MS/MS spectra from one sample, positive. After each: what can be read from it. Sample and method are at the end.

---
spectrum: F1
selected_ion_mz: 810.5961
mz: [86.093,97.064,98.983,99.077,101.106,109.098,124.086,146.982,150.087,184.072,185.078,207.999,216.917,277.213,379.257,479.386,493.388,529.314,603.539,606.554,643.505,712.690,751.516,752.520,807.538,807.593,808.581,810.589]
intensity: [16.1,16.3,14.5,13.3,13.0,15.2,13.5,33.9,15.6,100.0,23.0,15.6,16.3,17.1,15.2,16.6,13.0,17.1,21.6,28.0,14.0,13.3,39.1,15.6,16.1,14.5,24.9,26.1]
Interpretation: Ion C46H85NO8P+, likely [M+H]+ of C46H84NO8P; structure open. Likely class: Glycerophospholipids. (p = 0.75). Retention 11.4 min.
Peak formulas, by exact mass: 97.064: C6H9O+ | 98.983: H4O4P+ | 146.982: C4H4O4P+ | 207.999: C5H7NO6P+ | 277.213: C18H29O2+ | 479.386: C26H56O5P+ | 493.388: C30H53O5+

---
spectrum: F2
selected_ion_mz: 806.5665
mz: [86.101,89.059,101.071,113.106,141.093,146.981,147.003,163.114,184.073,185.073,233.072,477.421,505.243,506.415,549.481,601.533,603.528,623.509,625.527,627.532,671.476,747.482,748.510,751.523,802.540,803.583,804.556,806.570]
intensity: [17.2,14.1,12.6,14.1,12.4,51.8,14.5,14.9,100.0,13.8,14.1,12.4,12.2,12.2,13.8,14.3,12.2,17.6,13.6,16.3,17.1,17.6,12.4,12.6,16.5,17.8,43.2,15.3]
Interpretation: Ion C46H81NO8P+, likely [M+H]+ of C46H80NO8P; structure open. Retention 10.8 min.

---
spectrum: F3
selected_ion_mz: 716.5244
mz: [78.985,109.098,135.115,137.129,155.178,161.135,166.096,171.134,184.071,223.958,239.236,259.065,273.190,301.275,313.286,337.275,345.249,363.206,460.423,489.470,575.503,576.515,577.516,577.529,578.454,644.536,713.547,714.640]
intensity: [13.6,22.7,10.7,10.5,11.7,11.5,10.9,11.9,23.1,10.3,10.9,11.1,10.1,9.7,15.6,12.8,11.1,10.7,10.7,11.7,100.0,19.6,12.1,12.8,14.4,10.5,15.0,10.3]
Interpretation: Best ion formula, uncertain: C39H75NO8P+. Likely class: Glycerophospholipids. (p = 0.80). Retention 13.1 min.
Peak formulas, by exact mass: 135.115: C10H15+ | 155.178: C11H23+ | 223.958: C4H3NO8P+ | 239.236: C16H31O+ | 313.286: C23H37+ | 363.206: C21H32O3P+ | 575.503: C37H67O4+ | 577.516: C37H69O4+ | 644.536: C37H75NO5P+ (loss of C2O3)

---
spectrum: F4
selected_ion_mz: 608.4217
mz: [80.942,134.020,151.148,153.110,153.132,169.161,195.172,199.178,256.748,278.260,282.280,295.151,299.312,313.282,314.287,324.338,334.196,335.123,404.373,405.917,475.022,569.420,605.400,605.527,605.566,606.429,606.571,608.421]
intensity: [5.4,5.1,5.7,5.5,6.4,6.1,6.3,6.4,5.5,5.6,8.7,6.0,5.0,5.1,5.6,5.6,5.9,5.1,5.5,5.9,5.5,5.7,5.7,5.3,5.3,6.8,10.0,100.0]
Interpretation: Best ion formula, uncertain: C36H60NNaO3P+. Another ion of the same compound would help confirm this. Retention 11.7 min.

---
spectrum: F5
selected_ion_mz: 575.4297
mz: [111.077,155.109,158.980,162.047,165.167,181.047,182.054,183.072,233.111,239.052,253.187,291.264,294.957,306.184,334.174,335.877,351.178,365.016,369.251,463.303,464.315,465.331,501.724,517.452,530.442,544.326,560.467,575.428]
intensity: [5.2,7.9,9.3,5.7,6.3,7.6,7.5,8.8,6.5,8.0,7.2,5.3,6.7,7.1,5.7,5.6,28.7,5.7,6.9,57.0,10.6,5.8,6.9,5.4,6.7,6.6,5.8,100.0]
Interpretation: Best ion formula, uncertain: C33H60NaO6+. A better scan would help confirm this. Retention 11.6 min.

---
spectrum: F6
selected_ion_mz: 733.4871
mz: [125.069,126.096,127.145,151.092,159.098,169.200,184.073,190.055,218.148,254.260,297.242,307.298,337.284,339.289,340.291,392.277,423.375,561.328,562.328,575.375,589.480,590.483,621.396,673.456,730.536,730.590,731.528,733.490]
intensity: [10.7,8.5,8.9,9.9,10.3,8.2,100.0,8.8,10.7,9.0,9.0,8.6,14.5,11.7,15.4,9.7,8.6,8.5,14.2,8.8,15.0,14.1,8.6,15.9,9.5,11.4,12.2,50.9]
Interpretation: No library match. No formula scored well. Retention 10.4 min.

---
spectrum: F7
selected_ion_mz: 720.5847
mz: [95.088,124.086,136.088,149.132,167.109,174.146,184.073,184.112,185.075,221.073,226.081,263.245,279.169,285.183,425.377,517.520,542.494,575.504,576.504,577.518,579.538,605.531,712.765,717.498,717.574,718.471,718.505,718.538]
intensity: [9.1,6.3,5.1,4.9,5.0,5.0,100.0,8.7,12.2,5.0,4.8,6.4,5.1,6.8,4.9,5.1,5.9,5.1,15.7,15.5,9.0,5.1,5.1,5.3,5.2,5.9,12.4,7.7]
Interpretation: A weak lead: PC O-32:0, C40H82NO7P, [M+H]+. A better scan would help confirm this. (p = 0.69). Retention 10.3 min.
Peak formulas, by exact mass: 149.132: C11H17+ | 184.112: C13H14N+ | 226.081: C7H17NO5P+ | 279.169: C13H28O4P+ | 575.504: C37H67O4+ | 577.518: C37H69O4+ | 579.538: C37H71O4+

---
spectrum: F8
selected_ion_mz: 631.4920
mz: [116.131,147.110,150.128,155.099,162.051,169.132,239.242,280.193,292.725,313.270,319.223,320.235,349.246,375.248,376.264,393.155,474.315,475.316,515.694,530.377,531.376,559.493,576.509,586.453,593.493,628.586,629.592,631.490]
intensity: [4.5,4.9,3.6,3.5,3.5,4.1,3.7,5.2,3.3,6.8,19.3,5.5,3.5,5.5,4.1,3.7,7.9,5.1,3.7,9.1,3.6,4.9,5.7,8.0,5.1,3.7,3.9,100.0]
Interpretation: Best ion formula, uncertain: C39H67O6+. A better scan would help confirm this. Retention 11.8 min.

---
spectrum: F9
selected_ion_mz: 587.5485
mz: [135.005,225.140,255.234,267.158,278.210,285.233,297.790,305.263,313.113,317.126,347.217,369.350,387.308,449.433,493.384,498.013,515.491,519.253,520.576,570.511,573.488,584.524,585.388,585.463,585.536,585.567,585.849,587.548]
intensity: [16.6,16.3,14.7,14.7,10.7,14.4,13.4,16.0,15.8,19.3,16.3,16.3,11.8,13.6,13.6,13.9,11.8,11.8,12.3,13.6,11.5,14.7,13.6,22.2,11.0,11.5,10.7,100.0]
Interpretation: The ion is C36H72N2NaO2+. Another ion of the same compound would help confirm this. Retention 11.0 min.

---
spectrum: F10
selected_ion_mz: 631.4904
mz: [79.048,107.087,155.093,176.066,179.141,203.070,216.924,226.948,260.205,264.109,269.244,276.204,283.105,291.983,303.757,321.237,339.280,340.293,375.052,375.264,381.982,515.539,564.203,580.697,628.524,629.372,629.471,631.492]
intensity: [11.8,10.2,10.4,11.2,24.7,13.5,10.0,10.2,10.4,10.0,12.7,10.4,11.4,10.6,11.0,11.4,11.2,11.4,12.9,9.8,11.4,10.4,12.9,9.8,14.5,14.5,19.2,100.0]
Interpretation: Best ion formula, uncertain: C39H67O6+. A better scan would help confirm this. Some main peaks are unassigned, so the spectrum may be mixed. Retention 11.6 min.

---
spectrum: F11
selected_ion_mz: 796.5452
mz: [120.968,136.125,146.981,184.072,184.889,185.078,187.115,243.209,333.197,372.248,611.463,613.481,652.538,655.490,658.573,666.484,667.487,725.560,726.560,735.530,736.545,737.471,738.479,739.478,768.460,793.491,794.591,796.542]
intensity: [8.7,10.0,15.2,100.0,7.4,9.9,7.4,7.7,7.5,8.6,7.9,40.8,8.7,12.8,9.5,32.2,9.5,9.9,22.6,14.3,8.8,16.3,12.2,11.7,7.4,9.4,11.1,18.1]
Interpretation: Best ion formula, uncertain: C44H79NO9P+. (p = 0.61). Retention 10.0 min.
Peak formulas, by exact mass: 120.968: C2H2O4P+ | 243.209: C18H27+ | 372.248: C16H39NO6P+ | 658.573: C42H76NO4+ | 666.484: C38H69NO6P+ | 735.530: C43H76O7P+ (loss of CH3NO2) | 737.471: C41H70O9P+ (loss of C3H9N) | 796.542: C44H79NO9P+ precursor

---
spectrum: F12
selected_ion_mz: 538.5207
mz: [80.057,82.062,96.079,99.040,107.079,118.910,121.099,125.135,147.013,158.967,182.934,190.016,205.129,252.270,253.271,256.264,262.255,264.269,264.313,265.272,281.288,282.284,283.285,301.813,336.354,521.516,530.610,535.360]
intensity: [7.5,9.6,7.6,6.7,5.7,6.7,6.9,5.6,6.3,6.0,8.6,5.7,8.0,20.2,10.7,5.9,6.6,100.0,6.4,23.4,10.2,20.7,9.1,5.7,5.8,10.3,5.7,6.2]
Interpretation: Probably Cer 34:1;O2, C34H67NO3, as [M+H]+. (p = 0.89). Retention 12.5 min.
Peak formulas, by exact mass: 96.079: C6H10N+ | 256.264: C16H34NO+ | 264.269: C18H34N+

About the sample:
Study organism: Homo sapiens
Mass spectrometer: maXis
Study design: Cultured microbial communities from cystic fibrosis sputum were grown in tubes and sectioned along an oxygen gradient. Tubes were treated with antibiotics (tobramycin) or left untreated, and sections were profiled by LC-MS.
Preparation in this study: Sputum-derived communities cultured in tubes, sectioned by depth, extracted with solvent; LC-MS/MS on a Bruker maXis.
Treatment: tobramycin
Material: sputum culture section
Dataset: 3D WinCF Tubes
